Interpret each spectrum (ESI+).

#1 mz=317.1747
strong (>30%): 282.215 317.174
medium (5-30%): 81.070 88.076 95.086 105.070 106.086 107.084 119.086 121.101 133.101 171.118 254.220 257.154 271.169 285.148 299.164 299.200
The ion is C19H25O4+. Confidence 0.92. RT = 9.7 min.
Fragment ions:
- 317.174 = C19H25O4+ (precursor)
- 299.164 = C19H23O3+ (loss of H2O)
- 271.169 = C18H23O2+ (loss of CH2O2)
- 257.154 = C17H21O2+ (loss of C2H4O2)
- 171.118 = C13H15+
- 133.101 = C10H13+
- 121.101 = C9H13+
- 119.086 = C9H11+
- 105.070 = C8H9+
- 95.086 = C7H11+
- 81.070 = C6H9+

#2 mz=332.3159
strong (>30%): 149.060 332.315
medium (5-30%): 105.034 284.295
Best ion formula, uncertain: C19H42NO3+. This scan alone may not settle the call. RT = 9.9 min

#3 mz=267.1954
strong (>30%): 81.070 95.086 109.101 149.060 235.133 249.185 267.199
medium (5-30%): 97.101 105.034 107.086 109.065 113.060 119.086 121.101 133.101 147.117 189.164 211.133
Losses from the precursor: H2O to 249.185, C4H8 to 211.133. Small ions: 147.117 C11H15+, 133.101 C10H13+, 121.101 C9H13+, 119.086 C9H11+, 113.060 C6H9O2+, 109.101 C8H13+, 109.065 C7H9O+, 107.086 C8H11+, 97.101 C7H13+, 95.086 C7H11+, 81.070 C6H9+. RT = 10.0 min

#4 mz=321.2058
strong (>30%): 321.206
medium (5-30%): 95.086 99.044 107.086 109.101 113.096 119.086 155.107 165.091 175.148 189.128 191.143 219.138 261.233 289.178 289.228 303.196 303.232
Likely formula C19H28O4 ([M+H]+, ion C19H29O4+). Confidence 0.83. RT = 10.1 min.
Fragment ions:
- 321.206 = C19H29O4+ (precursor)
- 303.196 = C19H27O3+ (loss of H2O)
- 219.138 = C14H19O2+
- 191.143 = C13H19O+
- 189.128 = C13H17O+
- 175.148 = C13H19+
- 165.091 = C10H13O2+
- 155.107 = C9H15O2+
- 119.086 = C9H11+
- 113.096 = C7H13O+
- 109.101 = C8H13+
- 107.086 = C8H11+
- 99.044 = C5H7O2+
- 95.086 = C7H11+

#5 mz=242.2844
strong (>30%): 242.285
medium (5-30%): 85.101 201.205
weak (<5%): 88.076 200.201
The ion is C16H36N+. RT = 10.1 min

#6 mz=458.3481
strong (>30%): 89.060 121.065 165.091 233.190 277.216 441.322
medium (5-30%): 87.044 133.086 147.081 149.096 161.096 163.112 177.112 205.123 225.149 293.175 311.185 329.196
Likely formula C25H44O6 ([M+NH4]+, ion C25H48NO6+). Confidence 0.96. RT = 10.6 min.
Fragment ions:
- 441.322 = C25H45O6+ (loss of NH3)
- 329.196 = C17H29O6+
- 233.190 = C16H25O+
- 225.149 = C13H21O3+
- 205.123 = C13H17O2+
- 165.091 = C10H13O2+
- 163.112 = C11H15O+
- 161.096 = C11H13O+
- 149.096 = C10H13O+
- 147.081 = C10H11O+
- 121.065 = C8H9O+
- 87.044 = C4H7O2+

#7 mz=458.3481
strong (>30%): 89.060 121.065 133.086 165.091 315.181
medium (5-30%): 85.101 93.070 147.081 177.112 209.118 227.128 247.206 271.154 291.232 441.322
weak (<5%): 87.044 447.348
Tentatively CCCCCCCCCc1ccc(OCCOCCOCCOCCOCCO)cc1 or a related isomer (C25H44O6, [M+NH4]+). Likely class: Benzene and substituted derivatives. Confidence 0.51. RT = 10.7 min.
Candidates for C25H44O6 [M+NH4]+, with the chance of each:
- CCCCCCC(C)(C)c1ccc(OCCOCCOCCOCCOCCO)cc1, p=0.28
- CCCCCCCCCc1ccc(OCCOCCOCCOCCOCCO)cc1, p=0.14
- none of these, p=0.58
Fragment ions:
- 441.322 = C25H45O6+ (loss of NH3)
- 315.181 = C16H27O6+
- 271.154 = C14H23O5+
- 247.206 = C17H27O+
- 227.128 = C12H19O4+
- 209.118 = C12H17O3+
- 165.091 = C10H13O2+
- 147.081 = C10H11O+
- 121.065 = C8H9O+
- 93.070 = C7H9+
- 87.044 = C4H7O2+
- 85.101 = C6H13+

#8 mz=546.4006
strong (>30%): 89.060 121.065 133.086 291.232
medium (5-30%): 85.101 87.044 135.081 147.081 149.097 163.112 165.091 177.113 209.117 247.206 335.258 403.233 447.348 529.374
Tentatively CCCCCCCCCc1ccc(OCCOCCOCCOCCOCCOCCOCCO)cc1 or a related isomer (C29H52O8, [M+NH4]+). Confidence 0.52. RT = 10.7 min.
Candidates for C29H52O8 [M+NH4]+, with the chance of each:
- CCCCCCCCCc1ccc(OCCOCCOCCOCCOCCOCCOCCO)cc1, p=0.22
- CCCCCCC(C)(C)c1ccc(OCCOCCOCCOCCOCCOCCOCCO)cc1, p=0.18
- none of these, p=0.60
Fragment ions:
- 529.374 = C29H53O8+ (loss of NH3)
- 447.348 = C28H47O4+ (loss of CH9NO4)
- 403.233 = C20H35O8+
- 291.232 = C19H31O2+
- 247.206 = C17H27O+
- 209.117 = C12H17O3+
- 165.091 = C10H13O2+
- 163.112 = C11H15O+
- 149.097 = C10H13O+
- 147.081 = C10H11O+
- 135.081 = C9H11O+
- 121.065 = C8H9O+
- 87.044 = C4H7O2+
- 85.101 = C6H13+

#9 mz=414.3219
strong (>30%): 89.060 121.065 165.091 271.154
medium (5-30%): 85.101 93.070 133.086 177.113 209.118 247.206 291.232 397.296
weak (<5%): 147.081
Likely formula C23H40O5 ([M+NH4]+, ion C23H44NO5+). Confidence 1.00. RT = 10.7 min.
Candidates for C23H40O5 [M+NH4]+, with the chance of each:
- CCCCCCC(C)(C)c1ccc(OCCOCCOCCOCCO)cc1, p=0.30
- none of these, p=0.70
Fragment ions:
- 397.296 = C23H41O5+ (loss of NH3)
- 271.154 = C14H23O5+
- 209.118 = C12H17O3+
- 165.091 = C10H13O2+
- 147.081 = C10H11O+
- 121.065 = C8H9O+
- 93.070 = C7H9+
- 85.101 = C6H13+

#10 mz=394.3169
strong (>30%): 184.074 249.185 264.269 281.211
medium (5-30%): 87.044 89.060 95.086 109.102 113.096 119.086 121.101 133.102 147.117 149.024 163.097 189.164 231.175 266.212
Small ions: 163.097 C7H15O4+, 147.117 C11H15+, 133.102 C10H13+, 121.101 C9H13+, 119.086 C9H11+, 113.096 C7H13O+, 109.102 C8H13+, 95.086 C7H11+, 89.060 C4H9O2+, 87.044 C4H7O2+. RT = 10.8 min

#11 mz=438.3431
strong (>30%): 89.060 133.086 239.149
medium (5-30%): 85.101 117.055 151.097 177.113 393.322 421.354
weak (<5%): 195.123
Best ion formula, uncertain: C22H48NO7+. Confidence 0.53. RT = 10.9 min.
Fragment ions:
- 393.322 = C21H45O6+ (loss of CH3NO)
- 239.149 = C10H23O6+
- 195.123 = C8H19O5+
- 177.113 = C8H17O4+
- 151.097 = C6H15O4+
- 133.086 = C6H13O3+
- 117.055 = C5H9O3+
- 89.060 = C4H9O2+
- 85.101 = C6H13+

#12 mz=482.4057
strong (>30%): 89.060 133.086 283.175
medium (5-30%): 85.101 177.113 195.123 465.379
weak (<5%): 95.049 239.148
Likely formula C25H52O7 ([M+NH4]+, ion C25H56NO7+). Confidence 0.88. RT = 11.0 min.
Candidates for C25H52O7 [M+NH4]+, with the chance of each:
- CCCCCCCCCCCCCOCCOCCOCCOCCOCCOCCO, p=0.27
- CCCCCCCCCCCC(C)OCCOCCOCCOCCOCCOCCO (in silico), p=0.08
- none of these, p=0.65
Fragment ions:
- 465.379 = C25H53O7+ (loss of NH3)
- 283.175 = C12H27O7+
- 239.148 = C10H23O6+
- 195.123 = C8H19O5+
- 95.049 = C6H7O+
- 85.101 = C6H13+

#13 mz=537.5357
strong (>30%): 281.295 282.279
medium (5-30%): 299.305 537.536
[M+H]+ of C34H68N2O2; probably N-[2-(hexadecanoylamino)ethyl]hexadecanamide, CCCCCCCCCCCCCCCC(=O)NCCNC(=O)CCCCCCCCCCCCCCC or a near isomer. Confidence 0.73. RT = 11.1 min.
Candidates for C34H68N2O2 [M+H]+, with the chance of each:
- N-[2-(hexadecanoylamino)ethyl]hexadecanamide, CCCCCCCCCCCCCCCC(=O)NCCNC(=O)CCCCCCCCCCCCCCC, p=0.73
- 2-hexyl-N-[2-(2-hexyldecanoylamino)ethyl]decanamide, CCCCCCCCC(CCCCCC)C(=O)NCCNC(=O)C(CCCCCC)CCCCCCCC, p=0.04
- none of these, p=0.23
Fragment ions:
- 537.536 = C34H69N2O2+ (precursor)
- 299.305 = C18H39N2O+
- 282.279 = C18H36NO+
- 281.295 = C18H37N2+

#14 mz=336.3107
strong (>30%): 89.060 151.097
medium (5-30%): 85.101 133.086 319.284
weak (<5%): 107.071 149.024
[M+NH4]+ of C18H38O4; probably Triethylene Glycol Monododecyl Ether, CCCCCCCCCCCCOCCOCCOCCO or a near isomer. Confidence 0.72. RT = 11.2 min.
Candidates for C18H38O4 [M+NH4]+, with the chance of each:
- Triethylene Glycol Monododecyl Ether, CCCCCCCCCCCCOCCOCCOCCO, p=0.72
- 2-[2-[2-(10-methylundecoxy)ethoxy]ethoxy]ethanol, CC(C)CCCCCCCCCOCCOCCOCCO, p=0.06
- 2-[2-[2-(3-methylundecoxy)ethoxy]ethoxy]ethanol, CCCCCCCCC(C)CCOCCOCCOCCO, p=0.05
- 2-[2-[2-(9-methylundecoxy)ethoxy]ethoxy]ethanol, CCC(C)CCCCCCCCOCCOCCOCCO, p=0.04
- 2-[2-[2-(5-methylundecoxy)ethoxy]ethoxy]ethanol, CCCCCCC(C)CCCCOCCOCCOCCO, p=0.03
- none of these, p=0.10
Fragment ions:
- 319.284 = C18H39O4+ (loss of NH3)
- 151.097 = C6H15O4+
- 107.071 = C4H11O3+
- 85.101 = C6H13+

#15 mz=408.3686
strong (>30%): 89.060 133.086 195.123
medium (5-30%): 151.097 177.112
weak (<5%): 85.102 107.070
Tentatively 2-[2-[2-(2-tetradecoxyethoxy)ethoxy]ethoxy]ethanol, CCCCCCCCCCCCCCOCCOCCOCCOCCO or a related isomer (C22H46O5, [M+NH4]+). Confidence 0.63. RT = 11.2 min.
Candidates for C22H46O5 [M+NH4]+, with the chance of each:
- 2-[2-[2-(2-tetradecoxyethoxy)ethoxy]ethoxy]ethanol, CCCCCCCCCCCCCCOCCOCCOCCOCCO, p=0.63
- none of these, p=0.37
Fragment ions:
- 195.123 = C8H19O5+
- 151.097 = C6H15O4+
- 107.070 = C4H11O3+
- 85.102 = C6H13+

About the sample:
Source given for the study: environmental samples
MS platform: Q-Exactive
Preparation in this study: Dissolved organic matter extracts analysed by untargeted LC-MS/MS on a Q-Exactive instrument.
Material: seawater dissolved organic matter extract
Method: Q-Exactive LC-MS/MS
Project: DOM Scripps Pier - 02162016
MassIVE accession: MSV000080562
